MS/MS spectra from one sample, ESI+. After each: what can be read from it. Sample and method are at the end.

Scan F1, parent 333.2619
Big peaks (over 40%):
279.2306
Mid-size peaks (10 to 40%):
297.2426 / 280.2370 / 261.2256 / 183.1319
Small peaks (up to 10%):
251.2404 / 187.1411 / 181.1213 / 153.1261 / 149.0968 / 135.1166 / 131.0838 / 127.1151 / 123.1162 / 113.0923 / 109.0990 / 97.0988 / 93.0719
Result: Ion C18H37O5+, likely [M+H]+ of C18H36O5; structure open. This scan alone may not settle the call. (p = 0.78). Eluted at 4.9 min.
Peaks: 297.2426 C18H33O3+ (loss of 2 H2O) | 279.2306 C18H31O2+ (loss of 3 H2O) | 181.1213 C11H17O2+ | 153.1261 C10H17O+ | 149.0968 C10H13O+ | 135.1166 C10H15+ | 123.1162 C9H15+

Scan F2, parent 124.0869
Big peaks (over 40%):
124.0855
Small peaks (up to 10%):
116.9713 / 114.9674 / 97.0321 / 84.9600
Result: Ion C6H10N3+, likely [M+H]+ of C6H9N3; structure open. Eluted at 4.7 min.

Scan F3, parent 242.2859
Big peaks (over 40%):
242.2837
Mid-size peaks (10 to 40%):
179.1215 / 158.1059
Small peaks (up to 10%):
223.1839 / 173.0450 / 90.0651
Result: Tentative composition C16H36N+. This scan alone may not settle the call. Eluted at 5.2 min.

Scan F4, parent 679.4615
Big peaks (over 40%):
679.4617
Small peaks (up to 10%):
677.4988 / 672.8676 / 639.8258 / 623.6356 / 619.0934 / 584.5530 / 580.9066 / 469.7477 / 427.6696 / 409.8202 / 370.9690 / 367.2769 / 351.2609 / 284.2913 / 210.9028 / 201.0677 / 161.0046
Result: Tentative composition C33H68NaO12+. This ion alone may not settle the call. Eluted at 5.4 min.

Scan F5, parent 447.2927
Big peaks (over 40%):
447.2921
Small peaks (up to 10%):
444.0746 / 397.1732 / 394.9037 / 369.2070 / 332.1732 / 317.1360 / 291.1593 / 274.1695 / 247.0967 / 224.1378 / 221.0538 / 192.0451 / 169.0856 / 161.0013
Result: Tentative composition C21H44NaO8+. This ion alone may not settle the call. Eluted at 4.2 min.

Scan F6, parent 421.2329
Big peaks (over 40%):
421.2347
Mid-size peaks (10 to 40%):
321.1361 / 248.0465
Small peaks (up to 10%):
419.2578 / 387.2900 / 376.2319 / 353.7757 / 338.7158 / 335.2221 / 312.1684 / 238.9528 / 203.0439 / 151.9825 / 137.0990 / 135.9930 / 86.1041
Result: Tentative composition C18H39NaO7P+. Eluted at 6.2 min.

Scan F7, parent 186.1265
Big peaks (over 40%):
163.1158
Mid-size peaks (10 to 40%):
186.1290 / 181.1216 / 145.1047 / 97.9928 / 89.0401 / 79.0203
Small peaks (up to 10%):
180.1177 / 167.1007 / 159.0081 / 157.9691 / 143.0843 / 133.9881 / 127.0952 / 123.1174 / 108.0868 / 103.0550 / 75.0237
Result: Small ions: 123.1174 C9H15+, 103.0550 C8H7+. Eluted at 4.0 min.

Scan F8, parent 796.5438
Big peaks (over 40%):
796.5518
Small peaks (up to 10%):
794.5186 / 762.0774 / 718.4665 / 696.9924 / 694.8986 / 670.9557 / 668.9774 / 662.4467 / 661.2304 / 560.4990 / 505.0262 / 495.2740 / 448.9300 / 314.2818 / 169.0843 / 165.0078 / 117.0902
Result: Tentative composition C42H80NNaO9P+. This ion alone may not settle the call. Eluted at 5.9 min.

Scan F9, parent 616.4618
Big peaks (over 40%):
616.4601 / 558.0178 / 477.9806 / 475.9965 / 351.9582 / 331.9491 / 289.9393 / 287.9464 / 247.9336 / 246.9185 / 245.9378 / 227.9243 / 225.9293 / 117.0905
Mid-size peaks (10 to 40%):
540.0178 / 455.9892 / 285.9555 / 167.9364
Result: Tentative composition C30H66NO11+. This scan alone may not settle the call. Much of the strong signal is not assigned to this ion. Eluted at 5.1 min.

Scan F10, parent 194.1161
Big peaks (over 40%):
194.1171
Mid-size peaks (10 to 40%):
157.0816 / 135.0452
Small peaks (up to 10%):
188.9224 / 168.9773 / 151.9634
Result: Tentative composition C11H16NO2+. This scan alone may not settle the call. Eluted at 2.1 min.

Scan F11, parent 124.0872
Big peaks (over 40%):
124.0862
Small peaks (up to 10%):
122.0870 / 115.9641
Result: Tentative composition C6H10N3+. This scan alone may not settle the call. Eluted at 6.5 min.

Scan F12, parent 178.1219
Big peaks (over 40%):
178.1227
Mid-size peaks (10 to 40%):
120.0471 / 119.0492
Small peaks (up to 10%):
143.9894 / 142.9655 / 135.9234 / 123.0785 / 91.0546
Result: Ion formula C11H16NO+; adduct and structure open. This scan alone may not settle the call. Eluted at 5.6 min.

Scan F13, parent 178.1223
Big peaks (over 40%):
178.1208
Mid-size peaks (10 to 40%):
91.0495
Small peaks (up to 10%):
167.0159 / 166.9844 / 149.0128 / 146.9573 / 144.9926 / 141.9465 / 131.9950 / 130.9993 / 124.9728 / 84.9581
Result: Ion formula C11H16NO+; adduct and structure open. This scan alone may not settle the call. Eluted at 2.0 min.

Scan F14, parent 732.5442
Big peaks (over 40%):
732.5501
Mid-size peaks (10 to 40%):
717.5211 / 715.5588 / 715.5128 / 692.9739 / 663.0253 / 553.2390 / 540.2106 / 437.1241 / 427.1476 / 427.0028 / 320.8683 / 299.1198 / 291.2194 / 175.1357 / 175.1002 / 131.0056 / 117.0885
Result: Tentative composition C36H78NO13+. This scan alone may not settle the call. Eluted at 5.7 min.

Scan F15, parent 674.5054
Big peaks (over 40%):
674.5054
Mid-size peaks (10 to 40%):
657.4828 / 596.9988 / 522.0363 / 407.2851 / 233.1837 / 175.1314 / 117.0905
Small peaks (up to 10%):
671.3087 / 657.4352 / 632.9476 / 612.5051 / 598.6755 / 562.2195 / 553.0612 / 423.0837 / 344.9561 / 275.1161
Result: Tentative composition C33H72NO12+. This scan alone may not settle the call. Eluted at 5.4 min.

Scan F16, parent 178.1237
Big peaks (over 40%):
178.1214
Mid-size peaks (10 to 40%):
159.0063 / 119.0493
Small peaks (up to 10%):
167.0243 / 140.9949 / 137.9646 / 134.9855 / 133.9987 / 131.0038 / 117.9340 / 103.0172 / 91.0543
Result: Ion formula C11H16NO+; adduct and structure open. This scan alone may not settle the call. Eluted at 4.4 min.

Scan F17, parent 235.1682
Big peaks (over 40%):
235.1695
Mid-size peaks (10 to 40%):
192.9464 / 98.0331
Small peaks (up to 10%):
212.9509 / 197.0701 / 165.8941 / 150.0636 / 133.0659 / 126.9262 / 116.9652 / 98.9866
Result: Tentative composition C15H23O2+. This scan alone may not settle the call. Eluted at 6.0 min.

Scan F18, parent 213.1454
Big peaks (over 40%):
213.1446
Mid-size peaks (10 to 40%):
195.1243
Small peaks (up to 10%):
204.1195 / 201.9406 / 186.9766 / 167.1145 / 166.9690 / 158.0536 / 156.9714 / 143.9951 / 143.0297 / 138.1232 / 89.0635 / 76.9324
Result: Ion formula C10H22NaO3+; adduct and structure open. This ion alone may not settle the call. Eluted at 4.1 min.

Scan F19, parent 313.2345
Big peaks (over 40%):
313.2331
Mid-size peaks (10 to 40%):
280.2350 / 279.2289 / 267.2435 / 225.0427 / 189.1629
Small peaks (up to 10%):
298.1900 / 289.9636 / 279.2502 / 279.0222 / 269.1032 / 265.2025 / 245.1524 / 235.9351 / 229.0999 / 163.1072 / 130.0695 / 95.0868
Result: Ion formula C16H34NaO4+; adduct and structure open. This ion alone may not settle the call. Eluted at 5.7 min.

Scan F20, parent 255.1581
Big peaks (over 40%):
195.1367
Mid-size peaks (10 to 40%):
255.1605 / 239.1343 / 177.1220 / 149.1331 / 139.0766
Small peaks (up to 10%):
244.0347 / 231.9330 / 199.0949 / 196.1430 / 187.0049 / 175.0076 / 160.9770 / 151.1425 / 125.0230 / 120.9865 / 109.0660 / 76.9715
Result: Ion formula C12H24NaO4+; adduct and structure open. This scan alone may not settle the call. (p = 0.92). Eluted at 4.6 min.
Peaks: 199.0949 C8H16NaO4+ (loss of C4H8) | 195.1367 C12H19O2+ (loss of H5NaO2) | 149.1331 C11H17+

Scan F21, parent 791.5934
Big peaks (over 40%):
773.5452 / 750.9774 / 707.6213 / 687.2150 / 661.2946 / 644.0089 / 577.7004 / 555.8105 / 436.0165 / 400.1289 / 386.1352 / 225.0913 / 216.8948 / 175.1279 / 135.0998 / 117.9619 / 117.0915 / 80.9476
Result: Tentative composition C42H84N2O9P+. This scan alone may not settle the call. Eluted at 5.9 min.

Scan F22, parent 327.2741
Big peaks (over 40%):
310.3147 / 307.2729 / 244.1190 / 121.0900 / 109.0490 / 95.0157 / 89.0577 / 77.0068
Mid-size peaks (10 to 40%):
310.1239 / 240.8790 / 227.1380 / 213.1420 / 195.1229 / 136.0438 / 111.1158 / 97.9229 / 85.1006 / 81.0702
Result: Small ions: 111.1158 C8H15+, 109.0490 C3H9O4+, 85.1006 C6H13+, 81.0702 C6H9+. Eluted at 6.7 min.

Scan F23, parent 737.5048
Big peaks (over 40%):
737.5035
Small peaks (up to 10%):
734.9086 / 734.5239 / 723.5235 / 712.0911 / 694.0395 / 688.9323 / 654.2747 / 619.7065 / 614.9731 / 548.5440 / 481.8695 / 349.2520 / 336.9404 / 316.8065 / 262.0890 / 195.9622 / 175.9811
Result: Tentative composition C36H74NaO13+. This ion alone may not settle the call. Eluted at 5.7 min.

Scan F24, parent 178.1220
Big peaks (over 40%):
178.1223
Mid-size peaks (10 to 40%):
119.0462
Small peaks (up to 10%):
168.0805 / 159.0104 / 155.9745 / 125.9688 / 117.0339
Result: Ion formula C11H16NO+; adduct and structure open. This scan alone may not settle the call. Eluted at 4.7 min.

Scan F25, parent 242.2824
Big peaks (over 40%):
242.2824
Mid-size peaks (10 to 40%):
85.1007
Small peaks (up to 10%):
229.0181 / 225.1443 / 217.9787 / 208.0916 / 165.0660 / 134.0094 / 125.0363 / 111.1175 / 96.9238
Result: Ion formula C16H36N+; adduct and structure open. This scan alone may not settle the call. Eluted at 5.2 min.

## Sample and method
MS platform: maXis
Study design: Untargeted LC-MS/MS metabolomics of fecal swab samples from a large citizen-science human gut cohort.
Sample metadata: run type: blank
Study: AmericanGut3K dataset
Accession: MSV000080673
